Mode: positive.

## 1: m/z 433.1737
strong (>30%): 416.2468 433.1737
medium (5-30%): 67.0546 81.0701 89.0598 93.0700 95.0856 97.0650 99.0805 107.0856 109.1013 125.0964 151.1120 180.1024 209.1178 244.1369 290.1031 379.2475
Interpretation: The ion is C23H26N2NaO5+. This ion alone may not settle the call. (p = 0.92). It comes off at 204 s.
Peak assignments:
- m/z 67.0546 C5H7+
- m/z 81.0701 C6H9+
- m/z 93.0700 C7H9+
- m/z 95.0856 C7H11+
- m/z 97.0650 C6H9O+
- m/z 99.0805 C6H11O+
- m/z 107.0856 C8H11+
- m/z 109.1013 C8H13+
- m/z 125.0964 C8H13O+
- m/z 151.1120 C10H15O+
- m/z 180.1024 C10H14NO2+
- m/z 209.1178 C12H17O3+
- m/z 290.1031 C15H16NO5+ loss of C8H10NNa
- m/z 433.1737 C23H26N2NaO5+ precursor

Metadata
Organism: Homo sapiens
MS platform: Q Exactive
Study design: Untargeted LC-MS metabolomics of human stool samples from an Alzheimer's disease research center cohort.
This injection: material: stool
Project: U19 Stanford ADRC Samples
MassIVE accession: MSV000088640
